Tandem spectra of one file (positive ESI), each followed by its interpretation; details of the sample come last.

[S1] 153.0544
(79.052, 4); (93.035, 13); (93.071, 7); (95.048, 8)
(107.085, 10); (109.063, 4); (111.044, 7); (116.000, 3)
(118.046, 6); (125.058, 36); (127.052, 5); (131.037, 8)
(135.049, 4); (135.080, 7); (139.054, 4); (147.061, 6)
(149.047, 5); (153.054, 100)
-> C8H9O3+; most likely C8H8O3 as [M+H]+. No structure assigned. Elutes at 2.2 min.

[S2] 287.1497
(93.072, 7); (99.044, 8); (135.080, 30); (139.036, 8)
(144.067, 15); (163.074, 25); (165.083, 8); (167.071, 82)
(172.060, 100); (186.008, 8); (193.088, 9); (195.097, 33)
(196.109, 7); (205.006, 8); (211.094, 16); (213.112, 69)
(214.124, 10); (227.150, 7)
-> The ion is C14H23O6+. A better scan would help confirm this. Elutes at 2.3 min.

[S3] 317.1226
(105.034, 10) (C7H5O+); (149.060, 100) (C9H9O2+); (150.064, 14); (167.070, 20) (C9H11O3+)
(170.056, 9); (178.062, 17) (C10H10O3+•); (179.035, 7); (182.057, 19) (C9H10O4+•)
(185.078, 8); (194.056, 22); (197.081, 35) (C10H13O4+); (198.085, 7)
(209.083, 34); (223.098, 9); (227.091, 22) (C11H15O5+); (235.097, 9) (C13H15O4+)
(263.090, 13); (281.103, 18)
-> C14H21O8+; most likely C14H20O8 as [M+H]+. No structure assigned. A better scan would help confirm this. Elutes at 2.1 min.

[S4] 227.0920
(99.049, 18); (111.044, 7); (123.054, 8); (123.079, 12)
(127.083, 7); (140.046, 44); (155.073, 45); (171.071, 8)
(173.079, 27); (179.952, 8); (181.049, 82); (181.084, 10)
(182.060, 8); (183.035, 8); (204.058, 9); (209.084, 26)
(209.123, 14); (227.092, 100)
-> The ion is C11H15O5+. Elutes at 2.2 min.

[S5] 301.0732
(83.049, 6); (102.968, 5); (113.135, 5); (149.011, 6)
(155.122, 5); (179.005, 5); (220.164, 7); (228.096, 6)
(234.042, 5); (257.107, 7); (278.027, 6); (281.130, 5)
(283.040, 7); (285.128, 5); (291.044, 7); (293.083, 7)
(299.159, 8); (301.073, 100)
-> Tentative composition C16H14ClN2O2+. A better scan would help confirm this. Elutes at 2.2 min.

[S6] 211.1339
(93.068, 9); (95.047, 27); (99.044, 52) (C5H7O2+); (105.034, 34) (C7H5O+)
(109.065, 30) (C7H9O+); (148.028, 8); (149.059, 100) (C9H9O2+); (151.111, 11) (C10H15O+)
(153.095, 8); (163.120, 6); (165.129, 17); (167.060, 6)
(169.087, 9) (C9H13O3+); (169.122, 26) (C10H17O2+); (170.129, 8); (182.999, 7)
(183.106, 7); (206.960, 12)
-> C12H19O3+; most likely C12H18O3 as [M+H]+. No structure assigned. Elutes at 2.1 min.
Structure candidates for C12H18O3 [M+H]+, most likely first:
- CC(=O)C=CC1C2(C)CC(O)CC1(C)O2, p=10%
- none of these, p=90%

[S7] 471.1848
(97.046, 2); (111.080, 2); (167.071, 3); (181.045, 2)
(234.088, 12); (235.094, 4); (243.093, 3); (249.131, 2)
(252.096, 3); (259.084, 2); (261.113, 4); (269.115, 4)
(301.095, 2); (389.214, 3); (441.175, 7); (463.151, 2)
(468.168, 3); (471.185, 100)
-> Tentative composition C20H32NaO11+. This spectrum alone may not be enough to confirm it. Elutes at 2.3 min.

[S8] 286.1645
(82.068, 3); (128.070, 6) (C6H10NO2+); (135.081, 4) (C9H11O+); (142.091, 4)
(144.065, 21) (C6H10NO3+); (167.072, 18) (C12H9N+•); (168.077, 7); (172.060, 100) (C7H10NO4+)
(173.062, 7); (195.100, 10); (211.096, 7) (C11H15O4+); (213.113, 24) (C11H17O4+)
(240.158, 7); (241.165, 4); (286.167, 20) (precursor)
-> C14H24NO5+; most likely C14H23NO5 as [M+H]+. No structure assigned. Likely class: Carboxylic acids and derivatives. Elutes at 2.3 min.

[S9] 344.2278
(89.059, 56) (C4H9O2+); (105.034, 30) (C7H5O+); (133.087, 40); (153.058, 5)
(163.077, 42); (164.081, 4); (177.113, 15); (178.116, 3)
(185.076, 5); (221.136, 5); (327.201, 100) (C14H31O8+); (328.204, 15)
(344.224, 13) (precursor)
-> [M+NH4]+ of C14H30O8; best candidate, uncertain: heptaethylene glycol, OCCOCCOCCOCCOCCOCCOCCO. A better scan would help confirm this. Elutes at 2.1 min.
Structure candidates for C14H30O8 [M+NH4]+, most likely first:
- heptaethylene glycol, OCCOCCOCCOCCOCCOCCOCCO, p=52%
- none of these, p=48%

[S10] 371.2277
(89.060, 100) (C4H9O2+); (92.026, 6); (107.068, 10); (133.085, 86) (C6H13O3+)
(134.091, 7); (177.113, 73); (179.108, 9); (206.059, 9)
(221.138, 33) (C10H21O5+); (269.009, 6); (283.170, 6); (318.164, 8)
(325.127, 7); (327.202, 11) (C14H31O8+); (345.137, 8); (351.140, 7)
(369.184, 11); (371.227, 100) (precursor)
-> Tentative composition C16H35O9+. Elutes at 2.3 min.

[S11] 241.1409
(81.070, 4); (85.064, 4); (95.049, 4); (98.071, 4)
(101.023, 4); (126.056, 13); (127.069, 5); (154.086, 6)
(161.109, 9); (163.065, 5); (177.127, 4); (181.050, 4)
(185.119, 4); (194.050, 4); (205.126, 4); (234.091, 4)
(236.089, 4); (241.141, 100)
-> Tentative composition C11H22NaO4+. A better scan would help confirm this. Elutes at 2.2 min.

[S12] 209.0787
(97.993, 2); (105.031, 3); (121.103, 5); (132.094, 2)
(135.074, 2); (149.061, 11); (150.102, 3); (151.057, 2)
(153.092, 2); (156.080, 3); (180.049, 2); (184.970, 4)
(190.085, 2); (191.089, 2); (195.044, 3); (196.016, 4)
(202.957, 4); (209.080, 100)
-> No confident formula. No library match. Elutes at 2.2 min.

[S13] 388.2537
(89.060, 31) (C4H9O2+); (133.087, 23); (177.110, 14); (195.122, 3)
(239.152, 3); (265.166, 4); (327.202, 3); (371.227, 100) (C16H35O9+)
(372.233, 18); (388.252, 18) (precursor)
-> Likely Octaethylene glycol, OCCOCCOCCOCCOCCOCCOCCOCCO (C16H34O9, [M+NH4]+). A better scan would help confirm this. Elutes at 2.3 min.
Structure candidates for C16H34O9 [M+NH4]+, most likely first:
- Octaethylene glycol, OCCOCCOCCOCCOCCOCCOCCOCCO, p=78%
- none of these, p=22%

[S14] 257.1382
(105.073, 6); (113.057, 7); (121.074, 9); (133.065, 65) (C9H9O+)
(134.069, 10); (135.082, 7); (137.061, 100); (138.061, 11)
(143.007, 8); (165.090, 46) (C10H13O2+); (181.086, 11) (C10H13O3+); (183.102, 37) (C10H15O3+)
(184.103, 10); (221.121, 16); (239.086, 9); (239.151, 12)
(249.071, 9); (255.027, 7)
-> Tentative composition C13H21O5+. Elutes at 2.1 min.

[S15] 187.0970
(79.056, 11); (81.070, 16) (C6H9+); (95.086, 17) (C7H11+); (101.023, 14) (C4H5O3+)
(101.936, 7); (105.073, 12); (106.075, 6); (123.080, 100) (C8H11O+)
(123.122, 11); (124.085, 7); (141.089, 20); (151.078, 38)
(153.090, 12); (159.098, 7); (169.085, 28) (C9H13O3+); (170.086, 20)
(171.103, 13); (187.097, 63) (precursor)
-> C9H15O4+; most likely C9H14O4 as [M+H]+. No structure assigned. Elutes at 2.2 min.

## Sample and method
Sample origin: Homo sapiens
Acquired on: maXis
Sample: material: feces
Study: Danone fermentation study
